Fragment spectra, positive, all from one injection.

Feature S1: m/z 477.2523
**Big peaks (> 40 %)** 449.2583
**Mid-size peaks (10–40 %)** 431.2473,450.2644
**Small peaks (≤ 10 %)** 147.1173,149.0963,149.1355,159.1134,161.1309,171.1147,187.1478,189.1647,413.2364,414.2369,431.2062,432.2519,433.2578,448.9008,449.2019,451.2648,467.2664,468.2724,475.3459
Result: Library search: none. Tentative formulas, best first: C26H37O8+ 0.27. Neutral losses: CO to 449.2583, CH2O2 to 431.2473. It comes off at 340 s.

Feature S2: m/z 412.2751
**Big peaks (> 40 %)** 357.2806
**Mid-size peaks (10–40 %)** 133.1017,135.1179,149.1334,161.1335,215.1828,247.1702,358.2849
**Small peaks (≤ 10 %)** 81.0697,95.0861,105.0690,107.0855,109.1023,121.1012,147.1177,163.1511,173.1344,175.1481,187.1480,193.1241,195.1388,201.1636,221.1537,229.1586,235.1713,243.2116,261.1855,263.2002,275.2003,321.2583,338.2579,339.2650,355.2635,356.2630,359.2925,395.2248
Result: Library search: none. No confident formula. Low-mass fragments fit 173.1344 C13H17+, 161.1335 C12H17+, 149.1334 C11H17+, 147.1177 C11H15+, 135.1179 C10H15+, 133.1017 C10H13+, 121.1012 C9H13+, 109.1023 C8H13+, 107.0855 C8H11+, 95.0861 C7H11+, 81.0697 C6H9+. It comes off at 379 s.

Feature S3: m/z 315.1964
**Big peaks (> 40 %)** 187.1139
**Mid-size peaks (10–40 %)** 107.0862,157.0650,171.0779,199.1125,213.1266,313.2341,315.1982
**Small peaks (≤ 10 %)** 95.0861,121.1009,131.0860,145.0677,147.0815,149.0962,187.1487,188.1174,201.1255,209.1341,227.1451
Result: [M+H]+ of C20H26O3; best candidate, uncertain: CC(C)c1ccc2c(c1)C(=O)CC1C(C)(C(=O)O)CCCC21C. Some main peaks are unassigned, so the spectrum may be mixed. It comes off at 395 s.

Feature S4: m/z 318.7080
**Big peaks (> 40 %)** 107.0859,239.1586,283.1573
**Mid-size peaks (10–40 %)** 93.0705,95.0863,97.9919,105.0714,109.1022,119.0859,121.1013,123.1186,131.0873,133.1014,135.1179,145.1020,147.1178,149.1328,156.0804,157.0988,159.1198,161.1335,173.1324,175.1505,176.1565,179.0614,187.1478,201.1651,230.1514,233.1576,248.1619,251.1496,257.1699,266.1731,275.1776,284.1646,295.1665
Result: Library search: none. No confident formula. Low-mass fragments fit 109.1022 C8H13+, 107.0859 C8H11+, 105.0714 C8H9+, 95.0863 C7H11+, 93.0705 C7H9+. It comes off at 400 s.

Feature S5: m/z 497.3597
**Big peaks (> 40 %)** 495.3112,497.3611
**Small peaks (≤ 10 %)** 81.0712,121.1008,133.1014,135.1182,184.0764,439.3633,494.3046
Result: Ion formula probably C30H50NaO4+. This scan alone may not settle the call. It comes off at 402 s.

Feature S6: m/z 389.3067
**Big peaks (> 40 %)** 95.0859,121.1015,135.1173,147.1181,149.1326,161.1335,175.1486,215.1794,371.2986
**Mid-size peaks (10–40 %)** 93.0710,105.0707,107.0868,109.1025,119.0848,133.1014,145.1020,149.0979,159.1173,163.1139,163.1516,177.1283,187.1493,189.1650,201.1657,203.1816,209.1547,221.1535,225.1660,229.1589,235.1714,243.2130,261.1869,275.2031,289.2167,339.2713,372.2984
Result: The ion is C25H41O3+. Class: Steroids and steroid derivatives. It comes off at 436 s.
Candidates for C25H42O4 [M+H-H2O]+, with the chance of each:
  0.23 Methyl Deoxycholate, COC(=O)CCC(C)C1CCC2C3CCC4CC(O)CCC4(C)C3CC(O)C12C
  0.03 COC1CCC2(C)C(CCC3C2CC(O)C2(C)C(C(C)CCC(=O)O)CCC32)C1
  0.74 something else
Fragment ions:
  93.0710: C7H9+
  95.0859: C7H11+
  105.0707: C8H9+
  107.0868: C8H11+
  109.1025: C8H13+
  121.1015: C9H13+
  133.1014: C10H13+
  135.1173: C10H15+
  145.1020: C11H13+
  147.1181: C11H15+
  149.1326: C11H17+
  159.1173: C12H15+
  161.1335: C12H17+
  175.1486: C13H19+
  177.1283: C12H17O+
  187.1493: C14H19+
  189.1650: C14H21+
  201.1657: C15H21+
  203.1816: C15H23+
  209.1547: C13H21O2+
  215.1794: C16H23+
  221.1535: C14H21O2+
  229.1589: C16H21O+
  235.1714: C15H23O2+
  243.2130: C18H27+
  261.1869: C17H25O2+
  275.2031: C18H27O2+
  289.2167: C19H29O2+
  339.2713: C24H35O+ loss of CH6O2

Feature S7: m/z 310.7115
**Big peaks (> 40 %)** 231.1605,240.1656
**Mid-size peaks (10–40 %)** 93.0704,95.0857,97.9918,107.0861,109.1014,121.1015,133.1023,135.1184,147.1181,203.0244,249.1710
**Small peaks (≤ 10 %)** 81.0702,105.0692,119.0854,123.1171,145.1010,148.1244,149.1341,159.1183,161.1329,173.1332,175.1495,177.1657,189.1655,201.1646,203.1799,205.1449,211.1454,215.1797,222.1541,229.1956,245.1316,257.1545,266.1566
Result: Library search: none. No confident formula. Low-mass fragments fit 109.1014 C8H13+, 107.0861 C8H11+, 95.0857 C7H11+, 93.0704 C7H9+, 81.0702 C6H9+. It comes off at 451 s.

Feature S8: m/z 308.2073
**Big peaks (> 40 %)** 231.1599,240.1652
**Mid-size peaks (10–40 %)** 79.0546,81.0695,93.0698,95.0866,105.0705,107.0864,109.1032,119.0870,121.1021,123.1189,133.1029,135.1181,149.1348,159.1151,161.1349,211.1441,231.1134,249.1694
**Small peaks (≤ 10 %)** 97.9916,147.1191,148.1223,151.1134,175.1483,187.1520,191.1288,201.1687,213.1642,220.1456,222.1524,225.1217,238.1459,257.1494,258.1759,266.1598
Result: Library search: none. No confident formula. Low-mass fragments fit 151.1134 C10H15O+, 135.1181 C10H15+, 119.0870 C9H11+, 107.0864 C8H11+, 105.0705 C8H9+, 95.0866 C7H11+, 93.0698 C7H9+, 81.0695 C6H9+, 79.0546 C6H7+. It comes off at 455 s.

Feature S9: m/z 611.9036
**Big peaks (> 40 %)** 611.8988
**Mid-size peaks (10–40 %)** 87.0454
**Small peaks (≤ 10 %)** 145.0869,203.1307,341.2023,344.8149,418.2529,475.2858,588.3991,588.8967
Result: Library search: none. No confident formula. Low-mass fragments fit 145.0869 C7H13O3+, 87.0454 C4H7O2+. It comes off at 550 s.

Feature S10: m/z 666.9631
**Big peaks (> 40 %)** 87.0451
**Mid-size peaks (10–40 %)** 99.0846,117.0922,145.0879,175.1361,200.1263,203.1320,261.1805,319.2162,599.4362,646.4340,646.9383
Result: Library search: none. No confident formula. Low-mass fragments fit 117.0922 C6H13O2+, 87.0451 C4H7O2+. It comes off at 567 s.

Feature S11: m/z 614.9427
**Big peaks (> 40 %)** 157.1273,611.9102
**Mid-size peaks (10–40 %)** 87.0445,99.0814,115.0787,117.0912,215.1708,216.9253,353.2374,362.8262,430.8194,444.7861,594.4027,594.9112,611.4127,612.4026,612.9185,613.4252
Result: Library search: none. No confident formula. Low-mass fragments fit 99.0814 C6H11O+, 87.0445 C4H7O2+. It comes off at 581 s.

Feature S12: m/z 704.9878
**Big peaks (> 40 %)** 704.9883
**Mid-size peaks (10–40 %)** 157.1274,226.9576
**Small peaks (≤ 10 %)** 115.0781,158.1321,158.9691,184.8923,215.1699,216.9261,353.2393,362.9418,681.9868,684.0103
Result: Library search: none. Tentative formulas, best first: C18H21BrF3N2O19+ 1.00. The first would be C18H20BrF3N2O19 as [M+H]+. It comes off at 616 s.

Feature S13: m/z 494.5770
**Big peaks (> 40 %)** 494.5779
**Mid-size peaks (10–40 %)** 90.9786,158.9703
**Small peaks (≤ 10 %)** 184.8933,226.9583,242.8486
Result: Likely inorganic or metal-containing ion. It comes off at 626 s.

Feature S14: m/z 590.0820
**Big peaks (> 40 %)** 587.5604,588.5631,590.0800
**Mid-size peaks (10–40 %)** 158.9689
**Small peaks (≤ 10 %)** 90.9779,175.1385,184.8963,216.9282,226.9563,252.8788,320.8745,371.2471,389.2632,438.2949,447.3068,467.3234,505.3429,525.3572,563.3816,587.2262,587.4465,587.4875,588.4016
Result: Likely inorganic or metal-containing ion. It comes off at 631 s.

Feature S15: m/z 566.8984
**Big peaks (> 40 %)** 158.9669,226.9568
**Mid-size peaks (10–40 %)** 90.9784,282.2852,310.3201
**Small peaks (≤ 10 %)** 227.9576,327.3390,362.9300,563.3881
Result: Likely inorganic or metal-containing ion. It comes off at 663 s.

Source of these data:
Species: Mus musculus
MS platform: maXis
Preparation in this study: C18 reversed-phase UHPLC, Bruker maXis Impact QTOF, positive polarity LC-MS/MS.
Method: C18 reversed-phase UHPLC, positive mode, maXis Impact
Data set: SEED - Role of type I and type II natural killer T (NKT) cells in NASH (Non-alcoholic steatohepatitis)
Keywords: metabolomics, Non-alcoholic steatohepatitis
